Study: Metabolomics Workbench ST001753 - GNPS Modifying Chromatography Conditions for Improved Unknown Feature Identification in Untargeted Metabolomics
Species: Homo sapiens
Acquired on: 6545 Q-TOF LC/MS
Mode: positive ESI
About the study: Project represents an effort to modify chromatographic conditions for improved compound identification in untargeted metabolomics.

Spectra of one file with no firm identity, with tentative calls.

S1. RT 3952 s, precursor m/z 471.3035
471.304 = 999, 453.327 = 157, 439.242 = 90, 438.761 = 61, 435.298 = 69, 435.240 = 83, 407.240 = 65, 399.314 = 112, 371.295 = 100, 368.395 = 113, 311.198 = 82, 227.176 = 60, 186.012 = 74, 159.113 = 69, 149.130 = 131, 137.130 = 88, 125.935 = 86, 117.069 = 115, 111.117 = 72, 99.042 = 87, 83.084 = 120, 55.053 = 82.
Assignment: Low-mass fragments fit 111.117 C8H15+, 55.053 C4H7+.

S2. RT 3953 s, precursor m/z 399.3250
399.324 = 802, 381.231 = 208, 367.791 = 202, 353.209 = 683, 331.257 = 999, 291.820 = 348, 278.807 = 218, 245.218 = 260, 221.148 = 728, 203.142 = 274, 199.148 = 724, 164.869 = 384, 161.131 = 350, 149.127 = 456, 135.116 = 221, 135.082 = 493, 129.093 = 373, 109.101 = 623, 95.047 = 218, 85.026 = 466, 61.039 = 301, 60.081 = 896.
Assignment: Ion formula probably C27H43O2+. Some main peaks are unassigned, so the spectrum may be mixed.

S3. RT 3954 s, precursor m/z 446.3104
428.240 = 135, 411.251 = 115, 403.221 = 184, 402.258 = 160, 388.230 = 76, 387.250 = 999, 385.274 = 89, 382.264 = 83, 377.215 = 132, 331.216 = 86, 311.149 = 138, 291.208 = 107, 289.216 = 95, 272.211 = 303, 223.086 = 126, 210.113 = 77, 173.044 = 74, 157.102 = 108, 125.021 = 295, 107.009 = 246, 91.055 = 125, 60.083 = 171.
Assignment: Low-mass fragments fit 157.102 C12H13+, 91.055 C7H7+.

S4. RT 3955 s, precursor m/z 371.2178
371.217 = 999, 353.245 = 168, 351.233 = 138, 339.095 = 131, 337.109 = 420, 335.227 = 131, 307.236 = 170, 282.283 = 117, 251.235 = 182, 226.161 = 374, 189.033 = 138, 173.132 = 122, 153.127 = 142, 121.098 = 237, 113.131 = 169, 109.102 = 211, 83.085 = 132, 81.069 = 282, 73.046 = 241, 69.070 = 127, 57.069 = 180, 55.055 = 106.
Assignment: Low-mass fragments fit 109.102 C8H13+, 83.085 C6H11+, 69.070 C5H9+, 57.069 C4H9+, 55.055 C4H7+.

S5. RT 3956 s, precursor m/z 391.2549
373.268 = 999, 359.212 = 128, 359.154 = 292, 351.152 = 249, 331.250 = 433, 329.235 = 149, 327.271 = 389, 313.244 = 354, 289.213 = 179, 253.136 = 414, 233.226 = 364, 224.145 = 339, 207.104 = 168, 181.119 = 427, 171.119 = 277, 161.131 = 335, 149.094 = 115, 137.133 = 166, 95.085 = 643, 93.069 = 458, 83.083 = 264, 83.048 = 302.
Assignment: Low-mass fragments fit 137.133 C10H17+, 95.085 C7H11+.

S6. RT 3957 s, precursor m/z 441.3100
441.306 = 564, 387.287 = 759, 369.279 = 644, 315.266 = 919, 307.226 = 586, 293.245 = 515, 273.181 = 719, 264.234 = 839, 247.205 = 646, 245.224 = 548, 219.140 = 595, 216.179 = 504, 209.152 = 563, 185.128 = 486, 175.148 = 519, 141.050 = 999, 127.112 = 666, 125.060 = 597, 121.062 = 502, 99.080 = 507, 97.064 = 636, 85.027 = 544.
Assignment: Low-mass fragments fit 127.112 C8H15O+.

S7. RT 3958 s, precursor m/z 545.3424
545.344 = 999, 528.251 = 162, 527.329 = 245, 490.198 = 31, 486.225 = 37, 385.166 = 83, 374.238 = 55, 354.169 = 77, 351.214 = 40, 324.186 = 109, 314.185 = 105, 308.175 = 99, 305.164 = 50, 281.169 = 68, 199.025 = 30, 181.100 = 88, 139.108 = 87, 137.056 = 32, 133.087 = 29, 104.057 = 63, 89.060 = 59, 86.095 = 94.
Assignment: Mass differences fit H2O to 527.329. Low-mass fragments fit 89.060 C4H9O2+, 86.095 C5H12N+.

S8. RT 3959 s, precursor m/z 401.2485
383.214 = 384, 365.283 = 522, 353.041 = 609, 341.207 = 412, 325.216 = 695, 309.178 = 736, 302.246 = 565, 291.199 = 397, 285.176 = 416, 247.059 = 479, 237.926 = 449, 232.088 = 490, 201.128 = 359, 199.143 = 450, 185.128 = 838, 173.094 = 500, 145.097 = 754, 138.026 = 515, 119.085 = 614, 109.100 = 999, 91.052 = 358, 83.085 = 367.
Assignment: Low-mass fragments fit 119.085 C9H11+, 83.085 C6H11+.

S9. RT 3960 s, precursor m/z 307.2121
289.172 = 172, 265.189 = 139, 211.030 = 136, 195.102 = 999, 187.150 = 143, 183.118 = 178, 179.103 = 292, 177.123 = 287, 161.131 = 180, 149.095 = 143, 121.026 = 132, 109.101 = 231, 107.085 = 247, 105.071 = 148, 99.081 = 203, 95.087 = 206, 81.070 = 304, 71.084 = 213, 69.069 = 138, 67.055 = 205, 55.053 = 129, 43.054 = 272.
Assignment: Low-mass fragments fit 109.101 C8H13+, 107.085 C8H11+, 105.071 C8H9+, 99.081 C6H11O+, 81.070 C6H9+, 69.069 C5H9+, 67.055 C5H7+, 43.054 C3H7+. Tentative formulas, best first: C15H31O6+, score 0.25.

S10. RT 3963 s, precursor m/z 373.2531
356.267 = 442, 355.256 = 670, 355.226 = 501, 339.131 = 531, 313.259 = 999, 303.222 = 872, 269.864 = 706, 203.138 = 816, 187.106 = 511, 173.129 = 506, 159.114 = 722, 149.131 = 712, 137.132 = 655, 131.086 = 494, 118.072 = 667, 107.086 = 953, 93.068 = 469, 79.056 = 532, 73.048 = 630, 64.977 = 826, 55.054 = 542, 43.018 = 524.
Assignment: Low-mass fragments fit 137.132 C10H17+, 131.086 C10H11+, 107.086 C8H11+, 55.054 C4H7+, 43.018 C2H3O+. Tentative formulas, best first: C19H37N2O3S+, score 0.10.

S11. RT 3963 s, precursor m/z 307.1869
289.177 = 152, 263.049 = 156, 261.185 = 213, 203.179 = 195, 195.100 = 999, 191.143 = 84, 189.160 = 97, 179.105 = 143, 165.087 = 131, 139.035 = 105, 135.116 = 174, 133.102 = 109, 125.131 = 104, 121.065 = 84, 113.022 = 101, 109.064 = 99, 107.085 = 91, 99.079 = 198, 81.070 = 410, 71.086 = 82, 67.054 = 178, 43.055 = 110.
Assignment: Mass differences fit H2O to 289.177. Tentative formulas, best first: C13H27N2O6+, score 0.71. If right, neutral C13H26N2O6, [M+H]+. Assuming C13H27N2O6+: fragments: 289.177 C13H25N2O5+, 195.100 C11H15O3+, 189.160 C9H21N2O2+, 165.087 C5H13N2O4+, 139.035 C2H7N2O5+, 135.116 C10H15+, 121.065 C8H9O+, 113.022 C5H5O3+, 109.064 C7H9O+, 107.085 C8H11+, 99.079 C6H11O+, 81.070 C6H9+, 71.086 C5H11+, 67.054 C5H7+, 43.055 C3H7+.

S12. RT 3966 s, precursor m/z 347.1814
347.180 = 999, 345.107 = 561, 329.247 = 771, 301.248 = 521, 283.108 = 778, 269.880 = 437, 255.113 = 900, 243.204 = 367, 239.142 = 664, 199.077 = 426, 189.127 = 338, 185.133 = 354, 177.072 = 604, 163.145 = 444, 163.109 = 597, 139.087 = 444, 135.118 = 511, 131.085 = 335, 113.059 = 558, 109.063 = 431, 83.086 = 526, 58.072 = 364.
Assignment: Low-mass fragments fit 139.087 C7H11N2O+, 135.118 C10H15+, 83.086 C6H11+.

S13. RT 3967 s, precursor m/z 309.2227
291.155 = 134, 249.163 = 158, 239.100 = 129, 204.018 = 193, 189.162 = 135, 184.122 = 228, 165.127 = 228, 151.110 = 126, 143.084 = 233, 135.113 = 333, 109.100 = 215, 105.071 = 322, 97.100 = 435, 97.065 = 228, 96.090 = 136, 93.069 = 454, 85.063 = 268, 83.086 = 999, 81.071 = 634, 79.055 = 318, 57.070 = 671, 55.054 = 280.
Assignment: Tentative formulas, best first: C22H29O+, score 0.58. Assuming C22H29O+: assigned ions: 249.163 C19H21+, 189.162 C14H21+, 165.127 C11H17O+, 109.100 C8H13+, 105.071 C8H9+, 97.100 C7H13+, 97.065 C6H9O+, 93.069 C7H9+, 83.086 C6H11+, 81.071 C6H9+, 79.055 C6H7+, 57.070 C4H9+, 55.054 C4H7+.

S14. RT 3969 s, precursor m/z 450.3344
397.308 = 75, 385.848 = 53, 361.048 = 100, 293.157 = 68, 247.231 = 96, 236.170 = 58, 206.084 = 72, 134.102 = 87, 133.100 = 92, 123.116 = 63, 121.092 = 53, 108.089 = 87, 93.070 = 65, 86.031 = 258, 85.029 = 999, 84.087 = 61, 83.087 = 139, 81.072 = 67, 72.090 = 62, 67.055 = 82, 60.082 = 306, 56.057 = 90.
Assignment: Low-mass fragments fit 123.116 C9H15+, 93.070 C7H9+, 85.029 C4H5O2+, 83.087 C6H11+, 67.055 C5H7+.

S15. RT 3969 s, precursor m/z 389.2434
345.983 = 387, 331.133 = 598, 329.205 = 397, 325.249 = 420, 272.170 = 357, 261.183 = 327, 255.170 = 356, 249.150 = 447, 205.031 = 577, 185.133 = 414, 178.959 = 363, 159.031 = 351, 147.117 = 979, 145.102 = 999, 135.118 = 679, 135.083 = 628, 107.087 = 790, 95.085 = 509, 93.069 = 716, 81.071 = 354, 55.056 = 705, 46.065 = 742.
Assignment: Low-mass fragments fit 147.117 C11H15+, 145.102 C11H13+, 46.065 C2H8N+.

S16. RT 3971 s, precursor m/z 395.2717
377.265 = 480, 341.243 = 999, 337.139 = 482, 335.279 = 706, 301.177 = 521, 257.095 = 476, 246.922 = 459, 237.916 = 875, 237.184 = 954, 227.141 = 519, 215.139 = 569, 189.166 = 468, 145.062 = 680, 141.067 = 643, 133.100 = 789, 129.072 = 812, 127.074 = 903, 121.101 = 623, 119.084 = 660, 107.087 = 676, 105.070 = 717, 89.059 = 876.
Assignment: Low-mass fragments fit 121.101 C9H13+, 107.087 C8H11+, 105.070 C8H9+, 89.059 C4H9O2+.

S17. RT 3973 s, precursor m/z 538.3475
538.349 = 533 C26H53NO8P+ (precursor), 520.332 = 57, 502.313 = 50, 502.231 = 117, 497.234 = 57, 456.193 = 62, 374.976 = 80, 339.140 = 44, 310.279 = 52, 310.149 = 48, 288.178 = 56, 285.097 = 53, 217.115 = 78, 184.073 = 171 C5H15NO4P+, 181.030 = 46, 159.111 = 87, 140.081 = 46, 136.048 = 90, 104.107 = 999 C5H14NO+, 86.098 = 87, 84.081 = 106 C5H10N+, 43.019 = 123.
Assignment: A weak lead: LPC 18:1;O, C26H52NO8P, [M+H]+.

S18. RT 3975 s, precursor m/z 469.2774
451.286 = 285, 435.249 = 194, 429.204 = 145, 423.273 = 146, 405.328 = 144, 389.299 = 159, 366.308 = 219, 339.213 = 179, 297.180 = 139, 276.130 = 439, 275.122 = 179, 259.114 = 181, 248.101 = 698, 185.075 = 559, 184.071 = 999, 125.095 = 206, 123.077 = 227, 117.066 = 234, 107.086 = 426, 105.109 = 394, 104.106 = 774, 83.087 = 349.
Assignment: Mass differences fit CH2O2 to 423.273. Low-mass fragments fit 107.086 C8H11+, 104.106 C5H14NO+.

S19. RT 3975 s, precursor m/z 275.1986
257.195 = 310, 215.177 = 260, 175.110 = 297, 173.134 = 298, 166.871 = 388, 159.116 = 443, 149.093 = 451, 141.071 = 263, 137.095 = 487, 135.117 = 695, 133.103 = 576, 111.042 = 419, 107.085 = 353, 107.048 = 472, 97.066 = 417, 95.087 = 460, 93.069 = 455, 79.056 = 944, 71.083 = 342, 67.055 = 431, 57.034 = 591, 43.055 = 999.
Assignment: Mass differences fit C2H4O2 to 215.177. Low-mass fragments fit 135.117 C10H15+, 97.066 C6H9O+, 57.034 C3H5O+, 43.055 C3H7+.

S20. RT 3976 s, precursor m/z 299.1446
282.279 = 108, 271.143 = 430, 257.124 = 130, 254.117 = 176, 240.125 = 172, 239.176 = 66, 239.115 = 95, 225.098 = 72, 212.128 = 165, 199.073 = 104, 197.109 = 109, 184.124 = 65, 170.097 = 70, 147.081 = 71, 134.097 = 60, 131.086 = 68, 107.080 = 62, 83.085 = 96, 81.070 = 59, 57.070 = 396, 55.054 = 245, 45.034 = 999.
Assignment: Low-mass fragments fit 134.097 C9H12N+, 131.086 C10H11+, 107.080 C3H11N2O2+, 83.085 C6H11+, 81.070 C6H9+, 57.070 C4H9+, 55.054 C4H7+, 45.034 C2H5O+.

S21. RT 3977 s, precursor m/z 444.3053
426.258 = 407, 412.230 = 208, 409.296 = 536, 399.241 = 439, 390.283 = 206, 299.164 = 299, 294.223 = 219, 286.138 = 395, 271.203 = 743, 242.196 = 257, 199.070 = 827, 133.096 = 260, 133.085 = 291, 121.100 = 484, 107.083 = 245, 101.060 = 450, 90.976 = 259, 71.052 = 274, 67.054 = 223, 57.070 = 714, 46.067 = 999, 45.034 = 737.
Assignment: Low-mass fragments fit 133.096 C5H13N2O2+, 101.060 C5H9O2+, 67.054 C5H7+, 57.070 C4H9+, 45.034 C2H5O+.

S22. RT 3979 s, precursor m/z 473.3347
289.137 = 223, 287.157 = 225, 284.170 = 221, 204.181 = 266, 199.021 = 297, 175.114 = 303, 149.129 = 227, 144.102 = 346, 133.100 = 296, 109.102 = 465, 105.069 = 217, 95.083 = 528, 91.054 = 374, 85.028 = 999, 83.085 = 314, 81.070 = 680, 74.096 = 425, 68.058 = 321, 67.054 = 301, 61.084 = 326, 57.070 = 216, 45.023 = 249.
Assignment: Low-mass fragments fit 105.069 C8H9+, 91.054 C7H7+, 83.085 C6H11+, 81.070 C6H9+, 74.096 C4H12N+, 67.054 C5H7+, 57.070 C4H9+.
